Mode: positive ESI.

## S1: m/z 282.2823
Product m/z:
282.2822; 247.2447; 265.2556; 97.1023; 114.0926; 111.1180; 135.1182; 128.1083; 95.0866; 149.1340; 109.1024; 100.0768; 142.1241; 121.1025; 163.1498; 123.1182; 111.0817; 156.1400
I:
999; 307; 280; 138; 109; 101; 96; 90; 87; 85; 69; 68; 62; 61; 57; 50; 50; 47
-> Tentatively the lipid FA 18:1 amide (C18H35NO, [M+H]+). Elutes at 1650 s.
Annotated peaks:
95.0866 = C7H11+
97.1023 = C7H13+
100.0768 = C5H10NO+
109.1024 = C8H13+
111.0817 = C7H11O+
111.1180 = C8H15+
114.0926 = C6H12NO+
121.1025 = C9H13+
123.1182 = C9H15+
128.1083 = C7H14NO+
135.1182 = C10H15+
142.1241 = C8H16NO+
149.1340 = C11H17+
156.1400 = C9H18NO+
247.2447 = C18H31+ (loss of H2O + NH3)
265.2556 = C18H33O+ (loss of NH3)
282.2822 = C18H36NO+ precursor

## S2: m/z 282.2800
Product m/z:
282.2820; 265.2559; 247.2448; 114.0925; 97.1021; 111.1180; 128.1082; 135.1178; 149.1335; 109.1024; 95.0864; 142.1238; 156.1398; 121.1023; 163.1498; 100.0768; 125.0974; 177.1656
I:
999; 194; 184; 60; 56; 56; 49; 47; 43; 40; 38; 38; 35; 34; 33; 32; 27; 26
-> Tentatively the lipid FA 18:1 amide (C18H35NO, [M+H]+). Elutes at 1402 s.
Annotated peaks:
95.0864 = C7H11+
97.1021 = C7H13+
100.0768 = C5H10NO+
109.1024 = C8H13+
111.1180 = C8H15+
114.0925 = C6H12NO+
121.1023 = C9H13+
125.0974 = C8H13O+
128.1082 = C7H14NO+
135.1178 = C10H15+
142.1238 = C8H16NO+
149.1335 = C11H17+
156.1398 = C9H18NO+
247.2448 = C18H31+ (loss of H2O + NH3)
265.2559 = C18H33O+ (loss of NH3)
282.2820 = C18H36NO+ precursor

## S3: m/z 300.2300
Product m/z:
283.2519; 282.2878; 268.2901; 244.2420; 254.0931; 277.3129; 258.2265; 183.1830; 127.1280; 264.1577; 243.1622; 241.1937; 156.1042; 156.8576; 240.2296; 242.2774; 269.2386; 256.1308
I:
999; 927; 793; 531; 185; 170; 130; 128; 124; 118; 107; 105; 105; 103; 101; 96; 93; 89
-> Low-mass fragments fit 156.1042 C8H14NO2+. Formula: undetermined. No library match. Elutes at 1323 s.

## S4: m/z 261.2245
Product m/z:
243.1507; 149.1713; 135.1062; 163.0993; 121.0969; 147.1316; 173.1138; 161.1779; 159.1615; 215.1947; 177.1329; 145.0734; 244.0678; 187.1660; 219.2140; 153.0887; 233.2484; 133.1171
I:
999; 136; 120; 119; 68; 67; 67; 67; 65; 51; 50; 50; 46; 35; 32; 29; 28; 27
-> Formula: undetermined. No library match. Elutes at 1388 s.

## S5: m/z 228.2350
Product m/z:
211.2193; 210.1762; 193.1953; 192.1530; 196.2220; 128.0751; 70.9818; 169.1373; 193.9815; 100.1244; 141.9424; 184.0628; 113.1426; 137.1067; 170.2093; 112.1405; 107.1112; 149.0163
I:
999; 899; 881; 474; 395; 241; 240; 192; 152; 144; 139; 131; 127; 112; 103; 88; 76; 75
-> Formula: undetermined. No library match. Elutes at 1288 s.

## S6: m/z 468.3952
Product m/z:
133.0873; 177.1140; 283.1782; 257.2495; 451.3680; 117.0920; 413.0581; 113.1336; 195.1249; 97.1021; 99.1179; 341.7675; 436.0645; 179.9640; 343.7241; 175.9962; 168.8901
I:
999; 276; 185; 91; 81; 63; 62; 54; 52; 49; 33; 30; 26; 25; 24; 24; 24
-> [M+NH4]+ of C24H50O7; a weak lead is Hexaethylene glycol monododecyl ether, CCCCCCCCCCCCOCCOCCOCCOCCOCCOCCO or something close to it. Likely class: Organooxygen compounds. Elutes at 1401 s.
Annotated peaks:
97.1021 = C7H13+
113.1336 = C8H17+
117.0920 = C6H13O2+
195.1249 = C8H19O5+
257.2495 = C16H33O2+
283.1782 = C12H27O7+
451.3680 = C24H51O7+ (loss of NH3)
Possible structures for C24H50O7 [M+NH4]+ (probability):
Hexaethylene glycol monododecyl ether, CCCCCCCCCCCCOCCOCCOCCOCCOCCOCCO: 33%
other: 67%

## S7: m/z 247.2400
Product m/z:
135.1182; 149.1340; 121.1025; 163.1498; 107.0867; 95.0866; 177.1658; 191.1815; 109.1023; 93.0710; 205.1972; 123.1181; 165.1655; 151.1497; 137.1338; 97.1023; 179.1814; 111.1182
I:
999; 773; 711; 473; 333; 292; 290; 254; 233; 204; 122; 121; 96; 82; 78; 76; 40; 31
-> Low-mass fragments fit 97.1023 C7H13+. Formula: undetermined. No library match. Elutes at 1615 s.

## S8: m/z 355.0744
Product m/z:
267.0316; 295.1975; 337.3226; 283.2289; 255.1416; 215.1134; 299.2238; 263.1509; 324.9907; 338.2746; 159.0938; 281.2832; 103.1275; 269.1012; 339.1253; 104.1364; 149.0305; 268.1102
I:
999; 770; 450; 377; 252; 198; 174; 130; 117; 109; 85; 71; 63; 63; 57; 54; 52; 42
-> Reads as siloxane background ion. A better scan would help confirm this. Elutes at 1487 s.

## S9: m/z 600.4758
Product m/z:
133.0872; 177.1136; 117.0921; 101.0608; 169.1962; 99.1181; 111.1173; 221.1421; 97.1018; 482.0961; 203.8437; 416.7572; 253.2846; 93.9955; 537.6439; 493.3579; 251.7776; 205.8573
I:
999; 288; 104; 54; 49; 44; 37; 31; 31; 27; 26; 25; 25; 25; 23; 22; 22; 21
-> Likely Polidocanol, CCCCCCCCCCCCOCCOCCOCCOCCOCCOCCOCCOCCOCCO or a close isomer (C30H62O10, [M+NH4]+). Likely class: Organooxygen compounds. Elutes at 1358 s.
Annotated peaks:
99.1181 = C7H15+
101.0608 = C5H9O2+
117.0921 = C6H13O2+
133.0872 = C6H13O3+
169.1962 = C12H25+
177.1136 = C8H17O4+
Possible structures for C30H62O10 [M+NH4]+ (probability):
Polidocanol, CCCCCCCCCCCCOCCOCCOCCOCCOCCOCCOCCOCCOCCO: 89%
other: 11%

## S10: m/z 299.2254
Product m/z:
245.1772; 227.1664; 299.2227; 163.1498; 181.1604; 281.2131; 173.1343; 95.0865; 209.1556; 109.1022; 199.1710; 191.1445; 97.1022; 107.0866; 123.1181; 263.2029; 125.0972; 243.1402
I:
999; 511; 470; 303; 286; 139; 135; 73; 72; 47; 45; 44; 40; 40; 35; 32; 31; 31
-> C17H31O4+; most likely C17H30O4 as [M+H]+. No structure assigned. Elutes at 1264 s.
Annotated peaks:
95.0865 = C7H11+
97.1022 = C7H13+
109.1022 = C8H13+
163.1498 = C12H19+
181.1604 = C12H21O+
199.1710 = C12H23O2+
209.1556 = C13H21O2+ (loss of C4H10O2)
227.1664 = C13H23O3+ (loss of C4H8O)
245.1772 = C13H25O4+ (loss of C4H6)
281.2131 = C17H29O3+ (loss of H2O)
299.2227 = C17H31O4+ precursor
Possible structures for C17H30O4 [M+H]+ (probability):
1,6-dioxacyclononadecane-7,19-dione, O=C1CCCCCCCCCCCC(=O)OCCCCO1: 29%
3-methyl-1,5-dioxacyclooctadecane-6,18-dione, CC1COC(=O)CCCCCCCCCCCC(=O)OC1: 20%
other: 51%

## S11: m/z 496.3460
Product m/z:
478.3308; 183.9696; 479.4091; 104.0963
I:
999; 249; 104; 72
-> Composition C24H51NO7P+; not identified further. A better scan would help confirm this. Elutes at 1370 s.

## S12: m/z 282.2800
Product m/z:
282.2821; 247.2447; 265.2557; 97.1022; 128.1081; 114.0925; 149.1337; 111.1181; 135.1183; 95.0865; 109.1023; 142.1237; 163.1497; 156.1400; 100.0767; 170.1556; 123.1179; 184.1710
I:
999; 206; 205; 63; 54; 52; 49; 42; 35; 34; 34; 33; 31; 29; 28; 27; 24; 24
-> Tentatively the lipid FA 18:1 amide (C18H35NO, [M+H]+). Elutes at 1464 s.
Annotated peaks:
95.0865 = C7H11+
97.1022 = C7H13+
100.0767 = C5H10NO+
109.1023 = C8H13+
111.1181 = C8H15+
114.0925 = C6H12NO+
123.1179 = C9H15+
128.1081 = C7H14NO+
135.1183 = C10H15+
142.1237 = C8H16NO+
149.1337 = C11H17+
156.1400 = C9H18NO+
170.1556 = C10H20NO+
184.1710 = C11H22NO+ (loss of C7H14)
247.2447 = C18H31+ (loss of H2O + NH3)
265.2557 = C18H33O+ (loss of NH3)
282.2821 = C18H36NO+ precursor

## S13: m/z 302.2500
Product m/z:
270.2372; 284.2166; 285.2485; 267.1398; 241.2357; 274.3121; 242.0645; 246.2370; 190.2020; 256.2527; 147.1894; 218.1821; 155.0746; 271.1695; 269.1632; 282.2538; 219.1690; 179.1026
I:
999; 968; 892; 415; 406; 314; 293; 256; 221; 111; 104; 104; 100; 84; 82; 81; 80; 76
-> C20H32NO+; most likely C20H31NO as [M+H]+. No structure assigned. Elutes at 1495 s.

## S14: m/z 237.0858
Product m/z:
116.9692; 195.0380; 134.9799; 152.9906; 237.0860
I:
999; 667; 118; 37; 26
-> Probably not a sample metabolite as such: calcium adduct ion, CaC8H21O3S+. Elutes at 1558 s.

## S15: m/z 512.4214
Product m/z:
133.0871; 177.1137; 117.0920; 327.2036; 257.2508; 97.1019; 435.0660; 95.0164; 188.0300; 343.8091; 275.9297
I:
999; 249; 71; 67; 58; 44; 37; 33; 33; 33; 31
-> Formula: undetermined. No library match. Elutes at 1399 s.

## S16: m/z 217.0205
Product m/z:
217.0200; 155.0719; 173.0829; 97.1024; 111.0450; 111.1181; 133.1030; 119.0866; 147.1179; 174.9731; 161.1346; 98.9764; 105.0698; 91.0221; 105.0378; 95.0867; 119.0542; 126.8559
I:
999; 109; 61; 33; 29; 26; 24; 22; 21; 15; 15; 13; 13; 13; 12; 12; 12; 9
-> Precursor loses C3H6 to 174.9731. Formula: undetermined. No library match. Elutes at 1608 s.

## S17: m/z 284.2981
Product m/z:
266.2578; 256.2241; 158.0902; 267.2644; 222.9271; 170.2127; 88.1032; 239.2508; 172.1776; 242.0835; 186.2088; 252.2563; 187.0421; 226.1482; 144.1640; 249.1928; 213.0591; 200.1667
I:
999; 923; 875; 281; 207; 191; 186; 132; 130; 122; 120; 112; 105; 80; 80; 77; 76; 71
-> Ion formula probably C18H38NO+. Some main peaks are unassigned, so the spectrum may be mixed. Elutes at 1535 s.

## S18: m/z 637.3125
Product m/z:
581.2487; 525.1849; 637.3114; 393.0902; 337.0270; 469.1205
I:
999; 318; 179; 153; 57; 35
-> Precursor loses C4H8 to 581.2487. Ranked ion formulas (unconfirmed): C29H49O15+, score 0.87. The first would be C29H48O15 as [M+H]+. Assuming C29H49O15+: peaks explained: 581.2487 C25H41O15+, 525.1849 C21H33O15+, 393.0902 C11H21O15+, 337.0270 C7H13O15+. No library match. Elutes at 1429 s.

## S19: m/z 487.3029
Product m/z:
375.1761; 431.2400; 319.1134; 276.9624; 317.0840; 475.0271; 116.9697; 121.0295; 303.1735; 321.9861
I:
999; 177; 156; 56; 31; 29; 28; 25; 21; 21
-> C29H44O4P+; most likely C29H43O4P as [M+H]+. No structure assigned. Likely class: Organic phosphoric acids and derivatives. Elutes at 1274 s.
Annotated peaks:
319.1134 = C17H20O4P+
375.1761 = C21H28O4P+
431.2400 = C25H36O4P+ (loss of C4H8)
Possible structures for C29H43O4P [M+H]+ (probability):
CC(C)(C)c1cc2c(c(C(C)(C)C)c1)OP(=O)(O)Oc1c(cc(C(C)(C)C)cc1C(C)(C)C)C2: 53%
CC(C)(C)c1ccc2c(C(C)(C)C)c1Cc1c(C(C)(C)C)ccc(c1C(C)(C)C)OP(=O)(O)O2: 4%
COP1(=O)Oc2c(cc(C(C)(C)C)cc2C(C)(C)C)-c2cc(C(C)(C)C)cc(C(C)(C)C)c2O1: 4%
CC(C)(C)c1cc2c(c(C(C)(C)C)c1)Cc1c(cc(C(C)(C)C)cc1C(C)(C)C)OP(=O)(O)O2: 4%
other: 35%

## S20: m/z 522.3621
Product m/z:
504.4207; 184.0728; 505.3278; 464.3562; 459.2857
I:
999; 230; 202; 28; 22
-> Composition C26H53NO7P+; not identified further. A better scan would help confirm this. Some main peaks are unassigned, so the spectrum may be mixed. Elutes at 1468 s.

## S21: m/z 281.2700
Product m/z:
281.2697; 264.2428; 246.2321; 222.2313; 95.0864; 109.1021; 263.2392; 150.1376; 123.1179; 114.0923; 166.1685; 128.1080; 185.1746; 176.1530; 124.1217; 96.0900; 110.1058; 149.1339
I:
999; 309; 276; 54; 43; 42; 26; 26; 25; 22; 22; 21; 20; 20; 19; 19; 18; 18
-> Ion formula probably C18H34NO+. What was isolated is the M+1 isotope of that ion. Elutes at 1341 s.

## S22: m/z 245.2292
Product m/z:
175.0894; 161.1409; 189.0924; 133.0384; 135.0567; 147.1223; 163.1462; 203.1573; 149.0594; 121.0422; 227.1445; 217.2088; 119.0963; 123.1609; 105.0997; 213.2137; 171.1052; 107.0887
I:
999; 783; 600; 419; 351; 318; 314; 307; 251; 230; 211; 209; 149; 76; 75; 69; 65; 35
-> Ion formula probably C18H29+. May be an in-source fragment. Some main peaks are unassigned, so the spectrum may be mixed. Elutes at 1278 s.

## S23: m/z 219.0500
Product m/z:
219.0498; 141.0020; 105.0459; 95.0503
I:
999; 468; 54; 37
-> Likely Diphenylsulfone, O=S(=O)(c1ccccc1)c1ccccc1 or a close isomer (C12H10O2S, [M+H]+). Likely class: Benzene and substituted derivatives. Elutes at 1393 s.
Annotated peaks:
95.0503 = C6H7O+
141.0020 = C6H5O2S+ (loss of C6H6)
219.0498 = C12H11O2S+ precursor
Possible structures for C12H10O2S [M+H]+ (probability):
Diphenylsulfone, O=S(=O)(c1ccccc1)c1ccccc1: 46%
other: 54%

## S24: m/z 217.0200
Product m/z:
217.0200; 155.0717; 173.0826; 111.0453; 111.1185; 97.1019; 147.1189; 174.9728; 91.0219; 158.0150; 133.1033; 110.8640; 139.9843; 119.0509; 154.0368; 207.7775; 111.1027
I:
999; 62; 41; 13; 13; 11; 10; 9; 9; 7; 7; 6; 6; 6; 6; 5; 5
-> Precursor loses C3H6 to 174.9728. Formula: undetermined. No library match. Elutes at 1508 s.

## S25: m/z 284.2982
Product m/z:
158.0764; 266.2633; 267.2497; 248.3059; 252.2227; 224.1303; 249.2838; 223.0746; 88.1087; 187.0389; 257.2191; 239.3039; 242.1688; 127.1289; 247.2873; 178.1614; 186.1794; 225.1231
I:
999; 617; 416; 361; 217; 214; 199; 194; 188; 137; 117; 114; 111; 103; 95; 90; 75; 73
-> Formula: undetermined. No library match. Elutes at 1412 s.

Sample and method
Organism: Mus musculus
Acquired on: LTQ Orbitrap Velos
Preparation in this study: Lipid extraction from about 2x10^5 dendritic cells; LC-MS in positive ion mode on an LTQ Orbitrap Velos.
Treatment: West Nile virus wild type (WNV-NY)
Time: 4 h
Method: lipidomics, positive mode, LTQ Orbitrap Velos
Material: dendritic cells
Study: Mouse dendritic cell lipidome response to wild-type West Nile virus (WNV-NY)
Keywords: omics, proteomics, West Nile virus
